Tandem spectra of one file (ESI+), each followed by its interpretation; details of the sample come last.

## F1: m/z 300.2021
'70.0655' '2.5'
'72.0811' '2.5'
'86.0965' '3.2'
'87.0441' '1.5'
'89.0598' '100.0' C4H9O2+
'90.0632' '4.5'
'107.0705' '1.1'
'116.0707' '1.5'
'130.0654' '1.8'
'133.0862' '50.7' C6H13O3+
'134.0895' '3.7'
'151.0968' '1.3'
'177.1124' '12.9'
'178.1167' '1.2'
'185.1657' '1.8'
'195.1235' '2.5'
'239.1492' '2.2'
'283.1753' '34.7' C12H27O7+ (loss of NH3)
'284.1787' '5.5'
Annotation: Tentatively Hexaethylene glycol, OCCOCCOCCOCCOCCOCCO (C12H26O7, [M+NH4]+). Confidence 0.67. RT = 114 s.
Ranked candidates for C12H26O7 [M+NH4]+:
0.67 Hexaethylene glycol, OCCOCCOCCOCCOCCOCCO
0.33 something else

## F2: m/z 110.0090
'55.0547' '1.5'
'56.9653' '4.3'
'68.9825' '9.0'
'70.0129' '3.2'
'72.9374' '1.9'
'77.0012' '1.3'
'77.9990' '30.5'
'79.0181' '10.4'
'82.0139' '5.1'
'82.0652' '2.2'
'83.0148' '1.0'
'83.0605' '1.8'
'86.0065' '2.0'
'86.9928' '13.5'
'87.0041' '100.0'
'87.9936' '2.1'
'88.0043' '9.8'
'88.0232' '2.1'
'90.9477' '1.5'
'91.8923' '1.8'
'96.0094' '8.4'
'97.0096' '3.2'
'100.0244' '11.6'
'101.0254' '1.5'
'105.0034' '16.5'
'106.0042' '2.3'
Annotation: Reads as magnesium adduct ion (MgC3H4NO2+). Confidence 0.94. RT = 115 s

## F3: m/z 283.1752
'69.0224' '4.1'
'73.0288' '5.9' C3H5O2+
'89.0598' '100.0' C4H9O2+ (piece *CCOCCO)
'90.0632' '6.3'
'91.8915' '8.3'
'110.1021' '4.4'
'129.9638' '4.1'
'130.0309' '5.6'
'133.0862' '39.4' C6H13O3+ (piece *CCOCCOCCO)
'177.1121' '6.2' C8H17O4+ (piece *CCOCCOCCOCCO)
'224.1314' '4.6'
'283.1756' '10.2' precursor
Annotation: [M+H]+ of C12H26O7, probably Hexaethylene glycol, OCCOCCOCCOCCOCCOCCO. Confidence 0.80. RT = 115 s.
Ranked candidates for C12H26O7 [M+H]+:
0.80 Hexaethylene glycol, OCCOCCOCCOCCOCCOCCO
0.20 something else

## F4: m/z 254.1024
'87.0442' '1.9'
'119.0495' '3.1'
'123.0444' '2.5'
'136.0761' '100.0' C8H10NO+ tyrosine immonium
'137.0794' '7.9'
'147.0444' '1.7'
'165.0548' '8.2' C9H9O3+ (piece *C(Cc1ccc(O)cc1)C(=O)O)
'182.0815' '6.2' C9H12NO3+ (piece *NC(Cc1ccc(O)cc1)C(=O)O)
'208.0972' '52.3' C11H14NO3+ (loss of CH2O2)
'209.1006' '5.6'
'225.1209' '1.4'
'254.1022' '1.5' precursor
Annotation: [M+H]+ of C12H15NO5, probably N-Lactoyl-tyrosine (N-Lac-Tyr), CC(O)C(=O)NC(Cc1ccc(O)cc1)C(=O)O. Confidence 0.75. RT = 115 s.
Ranked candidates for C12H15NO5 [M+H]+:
0.75 N-Lactoyl-tyrosine (N-Lac-Tyr), CC(O)C(=O)NC(Cc1ccc(O)cc1)C(=O)O
0.25 something else

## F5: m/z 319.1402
'86.0965' '7.4' C5H12N+
'87.0554' '14.7' C3H7N2O+
'88.0394' '4.6' C3H6NO2+
'130.0654' '41.5' C9H8N+
'131.0688' '4.0'
'136.0757' '6.3' C8H10NO+
'144.0812' '4.8' C10H10N+
'146.0604' '18.7' C9H8NO+
'159.0918' '12.0' C10H11N2+
'169.0762' '4.3' C11H9N2+
'171.0917' '4.5' C11H11N2+
'173.1288' '10.6'
'188.0710' '100.0' C11H10NO2+
'189.0744' '12.6'
'205.0975' '19.6' C11H13N2O2+
'215.0819' '4.3' C12H11N2O2+
'225.0664' '4.7' C13H9N2O2+ (loss of C2H10N2O2)
'239.0816' '9.8' C14H11N2O2+ (loss of CH8N2O2)
'243.0767' '36.7' C13H11N2O3+ (loss of C2H8N2O)
'244.0797' '4.4'
'256.1082' '7.9' C14H14N3O2+ (loss of CH5NO2)
'260.1024' '19.5' C13H14N3O3+ (loss of C2H5NO)
'271.9121' '4.1'
'273.1346' '7.4' C14H17N4O2+ (loss of CH2O2)
'284.1031' '8.6' C15H14N3O3+ (loss of H2O + NH3)
'285.0874' '37.0'
'302.1138' '32.7' C15H16N3O4+ (loss of NH3)
'319.1398' '9.2' precursor
Annotation: [M+H]+ of C15H18N4O4; probably Asn-Trp, NC(=O)CC(N)C(=O)NC(Cc1c[nH]c2ccccc12)C(=O)O or a near isomer. Class: Carboxylic acids and derivatives. Confidence 0.73. RT = 116 s.
Ranked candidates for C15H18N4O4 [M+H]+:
0.73 Asn-Trp, NC(=O)CC(N)C(=O)NC(Cc1c[nH]c2ccccc12)C(=O)O
0.27 something else

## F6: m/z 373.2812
'72.0811' '1.7'
'84.0809' '71.4' C5H10N+
'85.0843' '3.3'
'86.0966' '13.3' C5H12N+
'101.1075' '6.9' C5H13N2+
'102.0915' '1.2'
'129.1025' '100.0' C6H13N2O+
'130.1059' '6.3'
'144.0659' '1.0'
'183.1495' '1.1'
'197.1654' '7.5' C11H21N2O+
'198.1689' '1.2'
'224.1759' '3.7'
'225.1601' '2.7'
'242.1864' '7.9' C12H24N3O2+
'243.1903' '1.0'
'245.1861' '4.1' C12H25N2O3+
'260.1971' '2.3'
'373.2812' '24.9' precursor
Annotation: Tentatively Leu-Lys-Leu, CC(C)CC(N)C(=O)NC(CCCCN)C(=O)NC(CC(C)C)C(=O)O or a related isomer (C18H36N4O4, [M+H]+). Confidence 0.52. RT = 117 s

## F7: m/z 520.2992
'55.0547' '2.3'
'60.0449' '4.2' C2H6NO+
'72.0811' '100.0' C4H10N+
'73.0844' '4.4'
'86.0966' '33.0' C5H12N+
'98.0602' '1.9'
'116.0709' '6.6' C5H10NO2+
'120.0658' '2.9'
'143.0820' '5.3' C6H11N2O2+
'161.0920' '4.8' C6H13N2O3+
'171.0767' '26.4' C7H11N2O3+
'172.0799' '2.1'
'173.1290' '2.0'
'185.1654' '9.4' C10H21N2O+
'189.0872' '14.0' C7H13N2O4+
'190.0905' '1.8'
'213.1602' '7.8' C11H21N2O2+
'215.1394' '7.6' C10H19N2O3+
'225.1235' '4.7' C11H17N2O3+
'233.1497' '14.9' C10H21N2O4+
'242.1503' '3.0'
'270.1451' '54.4' C12H20N3O4+
'271.1488' '7.0'
'288.1558' '20.8' C12H22N3O5+
'289.1591' '3.0'
'314.2076' '3.8'
'383.2297' '1.7'
'401.2401' '3.6'
Annotation: Tentatively Seryl-Threonyl-Valyl-Leucyl-Threonine, CC(C)CC(NC(=O)C(NC(=O)C(NC(=O)C(N)CO)C(C)O)C(C)C)C(=O)NC(C(=O)O)C(C)O or a related isomer (C22H41N5O9, [M+H]+). Confidence 0.52. RT = 118 s.
Ranked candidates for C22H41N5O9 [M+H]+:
0.52 Seryl-Threonyl-Valyl-Leucyl-Threonine, CC(C)CC(NC(=O)C(NC(=O)C(NC(=O)C(N)CO)C(C)O)C(C)C)C(=O)NC(C(=O)O)C(C)O
0.48 something else

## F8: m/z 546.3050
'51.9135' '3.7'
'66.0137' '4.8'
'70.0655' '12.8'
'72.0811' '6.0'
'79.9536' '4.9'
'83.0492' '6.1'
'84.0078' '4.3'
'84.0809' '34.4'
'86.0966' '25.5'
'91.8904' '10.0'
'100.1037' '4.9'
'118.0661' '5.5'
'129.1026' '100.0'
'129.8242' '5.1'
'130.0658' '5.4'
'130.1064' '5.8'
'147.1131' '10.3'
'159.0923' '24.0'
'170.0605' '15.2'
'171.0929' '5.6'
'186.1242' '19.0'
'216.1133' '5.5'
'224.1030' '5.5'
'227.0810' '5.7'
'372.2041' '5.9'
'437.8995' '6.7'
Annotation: Fragments with one fitting formula: 159.0923 C10H11N2+, 147.1131 C6H15N2O2+, 130.0658 C9H8N+, 129.1026 C6H13N2O+, 86.0966 C5H12N+, 84.0809 C5H10N+, 83.0492 C5H7O+, 72.0811 C4H10N+, 70.0655 C4H8N+. Possible markers: 159.0923 (tryptophan immonium), 86.0966 (leucine or isoleucine immonium), 84.0809 (lysine or pipecolate immonium). Formula: undetermined. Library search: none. RT = 118 s

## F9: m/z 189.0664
'58.9955' '1.1'
'86.0965' '2.1'
'101.0422' '1.1'
'105.9631' '1.7'
'121.9664' '0.9'
'144.0448' '0.8' C9H6NO+ (loss of CH3NO)
'144.0846' '0.7'
'149.9530' '0.6'
'161.0710' '1.9' C9H9N2O+ (loss of CO)
'162.0548' '0.9' C9H8NO2+ (loss of HCN)
'171.0555' '18.2' C10H7N2O+ (loss of H2O)
'172.0588' '1.8'
'173.0634' '3.0'
'189.0663' '100.0' precursor
Annotation: Best ion formula, uncertain: C10H9N2O2+. Confidence 0.50. RT = 119 s.
Ranked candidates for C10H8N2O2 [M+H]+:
0.31 6-(6-oxo-1H-pyridin-2-yl)-1H-pyridin-2-one, O=c1cccc(-c2cccc(=O)[nH]2)[nH]1
0.69 something else

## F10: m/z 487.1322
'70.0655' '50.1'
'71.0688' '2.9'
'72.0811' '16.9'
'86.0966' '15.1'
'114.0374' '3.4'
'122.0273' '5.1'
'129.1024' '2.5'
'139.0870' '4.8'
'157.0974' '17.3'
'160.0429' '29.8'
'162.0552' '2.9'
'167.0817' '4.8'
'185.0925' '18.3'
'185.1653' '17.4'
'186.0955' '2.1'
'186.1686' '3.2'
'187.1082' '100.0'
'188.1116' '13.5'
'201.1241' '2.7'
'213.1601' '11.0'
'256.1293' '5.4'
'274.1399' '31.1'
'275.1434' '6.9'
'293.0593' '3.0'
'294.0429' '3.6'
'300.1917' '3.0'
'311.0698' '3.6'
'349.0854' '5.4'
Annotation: Fragments with one fitting formula: 157.0974 C7H13N2O2+, 86.0966 C5H12N+, 72.0811 C4H10N+, 70.0655 C4H8N+. Possible markers: 86.0966 (leucine or isoleucine immonium), 70.0655 (proline immonium). Formula: undetermined. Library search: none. RT = 120 s

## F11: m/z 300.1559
'70.0655' '19.4' C4H8N+
'70.9636' '3.9'
'72.0812' '10.6' C4H10N+
'76.0396' '10.0' C2H6NO2+
'84.0446' '19.9' C4H6NO+
'86.0965' '100.0' C5H12N+
'89.0598' '56.7' C4H9O2+
'91.8909' '6.3'
'106.0285' '4.8' C6H4NO+
'116.0708' '11.9' C5H10NO2+
'127.0548' '4.1' C10H7+
'129.0661' '11.9' C5H9N2O2+
'129.1026' '4.7' C6H13N2O+
'133.0862' '33.2' C6H13O3+
'141.0662' '6.3' C6H9N2O2+
'157.1337' '59.2' C8H17N2O+
'177.1127' '6.7' C8H17O4+
'185.1289' '17.3' C9H17N2O2+
'197.1291' '79.7' C10H17N2O2+
'198.1323' '5.4'
'199.2495' '4.2'
'225.1241' '16.7' C11H17N2O3+ (loss of C2H5NO2)
'283.1758' '16.4'
Annotation: Likely formula C13H21N3O5 ([M+H]+, ion C13H22N3O5+). This scan alone may not settle the call. Confidence 0.75. RT = 120 s

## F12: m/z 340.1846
'70.0655' '11.4' C4H8N+
'71.9158' '1.9'
'72.0810' '3.0' C4H10N+
'72.8978' '1.9'
'84.0446' '2.3' C4H6NO+
'84.0809' '5.2' C5H10N+
'86.0966' '6.1' C5H12N+
'90.9767' '2.9'
'120.0810' '12.1' C8H10N+
'129.1025' '4.4' C6H13N2O+
'156.8013' '2.3'
'159.9111' '2.1'
'207.1130' '5.5' C11H15N2O2+
'227.1009' '3.1' C8H16N2NaO4+
'239.1368' '31.7' C10H20N2NaO3+
'240.1397' '2.5'
'278.1488' '2.9' C12H21N3NaO3+ (loss of C2H6O2)
'296.1581' '56.4' C12H23N3NaO4+ (loss of C2H4O)
'297.1607' '6.1'
'323.2089' '2.2'
'334.3221' '2.9'
'340.1844' '100.0' precursor
Annotation: Likely formula C14H27N3O5 ([M+Na]+, ion C14H27N3NaO5+). This scan alone may not settle the call. Confidence 0.88. RT = 121 s

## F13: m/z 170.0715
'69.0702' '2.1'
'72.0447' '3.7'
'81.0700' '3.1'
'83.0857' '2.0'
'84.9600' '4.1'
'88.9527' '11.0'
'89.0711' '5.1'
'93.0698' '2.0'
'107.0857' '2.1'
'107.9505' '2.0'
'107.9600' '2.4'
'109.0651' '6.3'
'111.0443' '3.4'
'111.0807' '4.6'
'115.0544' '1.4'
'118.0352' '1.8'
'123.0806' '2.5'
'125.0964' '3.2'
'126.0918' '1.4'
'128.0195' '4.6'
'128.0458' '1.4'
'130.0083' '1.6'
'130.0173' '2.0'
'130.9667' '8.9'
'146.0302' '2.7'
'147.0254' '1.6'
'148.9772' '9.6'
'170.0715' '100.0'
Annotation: Fragments with one fitting formula: 115.0544 C9H7+, 109.0651 C7H9O+, 107.0857 C8H11+, 93.0698 C7H9+, 83.0857 C6H11+, 81.0700 C6H9+, 69.0702 C5H9+. Formula: undetermined. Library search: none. RT = 123 s

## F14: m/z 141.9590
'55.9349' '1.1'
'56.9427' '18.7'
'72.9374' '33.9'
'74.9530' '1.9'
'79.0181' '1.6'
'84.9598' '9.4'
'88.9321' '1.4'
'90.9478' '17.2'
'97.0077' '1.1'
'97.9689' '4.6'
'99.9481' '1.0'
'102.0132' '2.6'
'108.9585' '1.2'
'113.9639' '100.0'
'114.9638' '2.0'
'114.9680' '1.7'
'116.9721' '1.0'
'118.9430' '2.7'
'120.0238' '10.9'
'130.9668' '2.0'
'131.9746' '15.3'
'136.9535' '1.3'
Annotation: Likely inorganic or metal-containing ion. Confidence 0.80. RT = 126 s

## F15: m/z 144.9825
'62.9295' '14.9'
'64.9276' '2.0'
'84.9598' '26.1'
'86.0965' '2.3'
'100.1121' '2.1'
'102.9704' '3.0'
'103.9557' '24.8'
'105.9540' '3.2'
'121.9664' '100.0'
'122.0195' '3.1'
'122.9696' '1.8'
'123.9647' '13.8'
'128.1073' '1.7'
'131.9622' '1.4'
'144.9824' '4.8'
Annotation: Likely inorganic or metal-containing ion. Confidence 0.80. RT = 128 s

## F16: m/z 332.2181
'56.0500' '2.0'
'70.0655' '1.6'
'72.0811' '13.6' C4H10N+
'74.0603' '4.9' C3H8NO+
'84.0448' '3.1'
'86.0966' '5.9' C5H12N+
'101.0711' '14.1' C4H9N2O+
'102.0552' '1.6'
'120.0814' '2.2'
'128.1072' '6.6' C7H14NO+
'129.1026' '5.0' C6H13N2O+
'130.0656' '9.2' C9H8N+
'132.0816' '2.5'
'132.1023' '4.1' C6H14NO2+
'139.0512' '1.7'
'153.0663' '1.8'
'173.1288' '100.0' C8H17N2O2+
'174.1322' '9.3'
'187.0874' '1.9'
'187.1448' '4.0' C9H19N2O2+
'188.0712' '12.8'
'201.1239' '25.2' C9H17N2O3+
'202.1277' '3.1'
'205.0981' '3.2'
'231.1709' '1.5'
'270.1237' '6.4'
'298.1207' '1.5'
'316.1292' '6.5'
Annotation: Likely formula C15H29N3O5 ([M+H]+, ion C15H30N3O5+). Confidence 0.96. RT = 128 s.
Ranked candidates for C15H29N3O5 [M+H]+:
0.21 Thr-Val-Leu, CC(C)CC(NC(=O)C(NC(=O)C(N)C(C)O)C(C)C)C(=O)O
0.09 Thr-Val-Ile, CCC(C)C(NC(=O)C(NC(=O)C(N)C(C)O)C(C)C)C(=O)O
0.70 something else

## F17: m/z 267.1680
'72.0811' '3.2' C4H10N+
'84.0809' '11.2' C5H10N+
'85.0886' '3.0'
'86.0965' '36.8' C5H12N+
'120.0810' '8.7' C8H10N+
'129.1025' '31.8' C6H13N2O+
'146.9717' '3.3'
'154.0839' '27.0' C6H13NNaO2+
'240.1346' '10.0'
'267.1681' '100.0' precursor
Annotation: Tentatively Leucylleucine, CC(C)CC(N)C(=O)NC(CC(C)C)C(=O)O or a related isomer (C12H24N2O3, [M+Na]+). Class: Carboxylic acids and derivatives. Confidence 0.54. RT = 130 s.
Ranked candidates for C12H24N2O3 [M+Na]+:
0.41 Leucylleucine, CC(C)CC(N)C(=O)NC(CC(C)C)C(=O)O
0.14 Isoleucylisoleucine, CCC(C)C(N)C(=O)NC(C(=O)O)C(C)CC
0.12 H-Ile-Leu-OH, CCC(C)C(N)C(=O)NC(CC(C)C)C(=O)O
0.04 H-Leu-Ile-OH, CCC(C)C(NC(=O)C(N)CC(C)C)C(=O)O
0.29 something else

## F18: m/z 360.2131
'70.0655' '28.6' C4H8N+
'72.0811' '69.0' C4H10N+
'84.0445' '19.1' C4H6NO+
'84.0809' '15.8' C5H10N+
'86.0965' '84.5' C5H12N+
'87.0999' '6.2'
'88.0394' '8.3' C3H6NO2+
'102.0551' '13.7' C4H8NO2+
'103.0544' '6.5' C8H7+
'110.0715' '27.6' C5H8N3+
'118.0864' '73.4' C5H12NO2+
'120.0810' '100.0' C8H10N+
'121.0844' '8.8'
'129.0660' '7.6' C5H9N2O2+
'129.1025' '6.8' C6H13N2O+
'136.0761' '8.8' C8H10NO+
'141.0658' '6.1' C6H9N2O2+
'197.1288' '53.0' C10H17N2O2+
'201.1241' '11.5' C9H17N2O3+
'205.0616' '6.4'
'213.1237' '9.5' C10H17N2O3+
'215.0455' '7.5'
'215.1393' '55.0' C10H19N2O3+
'216.1430' '6.0'
'225.1233' '13.4' C11H17N2O3+
'233.0559' '17.3'
'243.1342' '8.1' C11H19N2O4+
'298.1190' '33.4'
Annotation: Tentatively Glu-Ile-Val, CCC(C)C(NC(=O)C(N)CCC(=O)O)C(=O)NC(C(=O)O)C(C)C or a related isomer (C16H29N3O6, [M+H]+). Class: Polypeptides. Confidence 0.51. RT = 132 s.
Ranked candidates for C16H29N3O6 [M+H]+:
0.34 Glu-Ile-Val, CCC(C)C(NC(=O)C(N)CCC(=O)O)C(=O)NC(C(=O)O)C(C)C
0.09 Glu-Leu-Val, CC(C)CC(NC(=O)C(N)CCC(=O)O)C(=O)NC(C(=O)O)C(C)C
0.57 something else

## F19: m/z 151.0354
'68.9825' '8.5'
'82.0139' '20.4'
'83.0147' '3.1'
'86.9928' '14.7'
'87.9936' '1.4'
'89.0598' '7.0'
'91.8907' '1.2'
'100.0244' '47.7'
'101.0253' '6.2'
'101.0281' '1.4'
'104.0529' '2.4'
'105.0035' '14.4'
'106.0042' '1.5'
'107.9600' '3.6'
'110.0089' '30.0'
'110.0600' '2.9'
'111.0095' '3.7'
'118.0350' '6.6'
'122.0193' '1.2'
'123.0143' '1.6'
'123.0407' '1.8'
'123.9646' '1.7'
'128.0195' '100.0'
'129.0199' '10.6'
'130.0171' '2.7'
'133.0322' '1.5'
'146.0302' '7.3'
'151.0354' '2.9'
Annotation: Reads as magnesium adduct ion (MgC5H7N2O2+). Confidence 0.79. RT = 134 s

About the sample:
Source: Homo sapiens
Acquired on: Q Exactive
Preparation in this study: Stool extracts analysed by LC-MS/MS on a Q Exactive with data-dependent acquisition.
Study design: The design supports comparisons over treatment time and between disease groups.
Material: feces
Time: week 2
Clinical group: ulcerative colitis
Study: Untargeted Metabolomics Samples UCSD
Keywords: untargeted metabolomics, LCMS
Repository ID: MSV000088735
